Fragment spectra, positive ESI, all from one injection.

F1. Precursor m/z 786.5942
184.073 54 C5H15NO4P+
369.351 100 C27H45+
668.629 17
758.565 91 C42H81NO8P+ loss of C2H4
786.596 74 C44H85NO8P+ precursor
Identity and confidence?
Tentative composition C44H85NO8P+. A better scan would help confirm this. Retention time: 11.2 min.

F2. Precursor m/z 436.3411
71.087 4
88.112 4
149.023 100 C8H5O3+
167.034 18 C8H7O4+
191.070 8 C11H11O3+
209.079 6
279.157 14
391.285 43 C24H39O4+ loss of C2H7N
419.316 8 C26H43O4+ loss of NH3
436.340 56 C26H46NO4+ precursor
Annotation?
C26H46NO4+; most likely C26H42O4 as [M+NH4]+. No structure assigned. A better scan would help confirm this. Retention time: 11.3 min.

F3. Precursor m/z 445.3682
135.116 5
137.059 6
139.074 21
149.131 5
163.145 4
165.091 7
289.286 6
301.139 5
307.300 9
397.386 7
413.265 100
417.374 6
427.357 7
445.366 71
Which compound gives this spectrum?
Tentative composition C29H49O3+. Some main peaks are unassigned, so the spectrum may be mixed. Retention time: 11.3 min.

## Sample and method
Run type: pooled QC
Data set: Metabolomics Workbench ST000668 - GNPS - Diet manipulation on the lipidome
